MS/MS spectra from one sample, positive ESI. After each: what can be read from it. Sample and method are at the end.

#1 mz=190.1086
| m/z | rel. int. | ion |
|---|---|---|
| 80.0497 | 17 | C5H6N+ |
| 81.0450 | 5 | C4H5N2+ |
| 85.0397 | 8 |  |
| 95.0603 | 2 |  |
| 107.0602 | 7 | C6H7N2+ loss of C3H5N3 |
| 108.0556 | 14 | C5H6N3+ loss of C4H6N2 |
| 108.0636 | 6 |  |
| 110.0712 | 5 | C5H8N3+ loss of C4H4N2 |
| 111.0793 | 3 |  |
| 121.0285 | 6 |  |
| 122.0712 | 9 | C6H8N3+ loss of C3H4N2 |
| 124.0870 | 16 | C6H10N3+ loss of C3H2N2 |
| 134.0715 | 2 |  |
| 147.0665 | 4 |  |
| 148.0743 | 8 |  |
| 148.0868 | 10 | C8H10N3+ loss of CH2N2 |
| 149.0233 | 100 |  |
| 149.0819 | 90 | C7H9N4+ loss of C2H3N |
| 150.0898 | 8 |  |
| 163.0976 | 7 | C8H11N4+ loss of HCN |
| 173.0820 | 10 | C9H9N4+ loss of NH3 |
| 190.1091 | 29 | C9H12N5+ precursor |
Annotation: The ion is C9H12N5+. Confidence 0.93. RT = 11.7 min

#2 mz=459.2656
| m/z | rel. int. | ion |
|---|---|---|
| 291.0779 | 56 | C15H16O4P+ |
| 347.1406 | 50 | C19H24O4P+ |
| 403.2032 | 100 | C23H32O4P+ loss of C4H8 |
| 459.2649 | 11 | C27H40O4P+ precursor |
Annotation: Ion formula probably C27H40O4P+. Confidence 0.54. RT = 11.4 min

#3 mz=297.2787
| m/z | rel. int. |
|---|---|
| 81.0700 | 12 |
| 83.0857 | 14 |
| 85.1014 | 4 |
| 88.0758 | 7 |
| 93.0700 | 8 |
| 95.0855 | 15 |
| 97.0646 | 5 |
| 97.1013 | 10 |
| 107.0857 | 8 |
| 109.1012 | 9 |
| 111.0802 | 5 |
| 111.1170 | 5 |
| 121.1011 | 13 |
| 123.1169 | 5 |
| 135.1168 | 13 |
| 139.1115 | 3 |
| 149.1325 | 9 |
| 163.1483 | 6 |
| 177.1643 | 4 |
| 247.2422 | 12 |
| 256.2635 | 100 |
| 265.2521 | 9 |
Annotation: The ion is C19H37O2+. Some main peaks are unassigned, so the spectrum may be mixed. RT = 11.2 min

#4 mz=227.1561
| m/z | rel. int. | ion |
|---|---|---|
| 77.0154 | 8 | C3H6Cl+ |
| 81.0700 | 4 |  |
| 83.0856 | 5 | C6H11+ |
| 91.0541 | 2 |  |
| 93.0699 | 7 | C7H9+ |
| 95.0855 | 26 | C7H11+ |
| 96.0888 | 2 |  |
| 107.0855 | 15 | C8H11+ |
| 109.1012 | 4 |  |
| 115.0309 | 2 |  |
| 119.0854 | 4 |  |
| 121.1011 | 11 | C9H13+ |
| 123.1167 | 2 |  |
| 129.0465 | 16 | C7H10Cl+ loss of C7H14 |
| 135.1167 | 100 | C10H15+ loss of C4H9Cl |
| 143.0622 | 2 |  |
| 149.1324 | 8 | C11H17+ loss of C3H7Cl |
| 151.1480 | 4 |  |
| 171.0934 | 36 | C10H16Cl+ loss of C4H8 |
| 174.1358 | 5 |  |
| 191.1792 | 12 | C14H23+ loss of HCl |
| 227.1561 | 6 | C14H24Cl+ precursor |
Annotation: Ion formula probably C14H24Cl+. Confidence 0.66. RT = 11.4 min

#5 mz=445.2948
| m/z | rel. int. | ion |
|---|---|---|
| 83.0858 | 15 | C6H11+ |
| 95.0855 | 12 | C7H11+ |
| 109.1014 | 12 | C8H13+ |
| 115.0391 | 18 | C5H7O3+ |
| 131.0704 | 41 | C6H11O3+ |
| 157.0651 | 13 | C11H9O+ |
| 185.0599 | 14 | C12H9O2+ |
| 199.0726 | 14 |  |
| 209.0961 | 21 | C15H13O+ |
| 213.1277 | 24 | C15H17O+ |
| 217.0865 | 14 | C13H13O3+ |
| 223.1119 | 17 | C16H15O+ |
| 251.1065 | 62 |  |
| 265.1581 | 15 |  |
| 273.1478 | 26 | C17H21O3+ |
| 279.1743 | 20 |  |
| 300.1657 | 14 |  |
| 321.2221 | 14 |  |
| 329.2098 | 33 |  |
| 335.2367 | 100 | C24H31O+ |
| 359.2226 | 17 | C22H31O4+ loss of C5H10O |
| 413.2680 | 21 | C26H37O4+ loss of CH4O |
Annotation: Ion formula probably C27H41O5+. Confidence 0.57. RT = 11.2 min

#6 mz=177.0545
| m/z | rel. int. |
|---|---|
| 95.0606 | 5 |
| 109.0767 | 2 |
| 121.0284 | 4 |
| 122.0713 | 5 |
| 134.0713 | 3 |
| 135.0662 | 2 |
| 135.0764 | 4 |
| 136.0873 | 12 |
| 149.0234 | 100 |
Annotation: Candidate ion formulas, none certain: C10H9O3+ 0.69. If C10H9O3+: peaks explained: 149.0234 C8H5O3+, 121.0284 C7H5O2+. Losses from the precursor: C2H4 to 149.0234. RT = 12.3 min

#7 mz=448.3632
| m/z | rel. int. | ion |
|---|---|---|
| 81.0700 | 10 | C6H9+ |
| 83.0855 | 36 | C6H11+ |
| 89.0597 | 13 |  |
| 95.0855 | 9 | C7H11+ |
| 101.0961 | 100 | C6H13O+ |
| 109.0645 | 6 | C7H9O+ |
| 109.1011 | 21 | C8H13+ |
| 111.0801 | 6 | C7H11O+ |
| 111.1170 | 7 | C8H15+ |
| 124.9482 | 6 |  |
| 127.1117 | 66 | C8H15O+ |
| 142.1229 | 15 |  |
| 151.0967 | 22 | C6H15O4+ |
| 157.1225 | 17 | C9H17O2+ |
| 171.1375 | 28 | C10H19O2+ |
| 173.1176 | 8 | C9H17O3+ |
| 173.1534 | 84 | C10H21O2+ |
| 199.1703 | 10 |  |
| 213.1848 | 11 | C13H25O2+ |
| 219.0527 | 6 |  |
| 227.2004 | 11 | C14H27O2+ |
| 245.2112 | 17 | C14H29O3+ |
Annotation: Ion C24H50NO6+, likely [M+NH4]+ of C24H46O6; structure open. Likely class: Fatty Acyls. Confidence 0.86. RT = 11.5 min

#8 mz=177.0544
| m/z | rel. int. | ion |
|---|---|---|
| 88.9685 | 3 |  |
| 121.0284 | 4 | C7H5O2+ loss of C3H4O |
| 125.9610 | 4 |  |
| 128.9507 | 13 |  |
| 135.9454 | 7 |  |
| 146.9613 | 16 |  |
| 149.0233 | 100 | C8H5O3+ loss of C2H4 |
| 153.9558 | 7 |  |
| 158.9612 | 2 |  |
Annotation: [M+H-H2O]+ of C10H10O4; best candidate, uncertain: Monoethyl phthalate, CCOC(=O)c1ccccc1C(=O)O. Confidence 0.56. RT = 14.1 min.
Structure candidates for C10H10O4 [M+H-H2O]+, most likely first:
  Monoethyl phthalate, CCOC(=O)c1ccccc1C(=O)O (0.56)
  none of these (0.44)

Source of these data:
Source given for the study: environmental samples
Mass spectrometer: Q Exactive
This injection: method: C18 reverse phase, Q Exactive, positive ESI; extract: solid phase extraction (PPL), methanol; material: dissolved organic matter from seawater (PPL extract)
Data set: Lab ETNP 2017 and 2018
MassIVE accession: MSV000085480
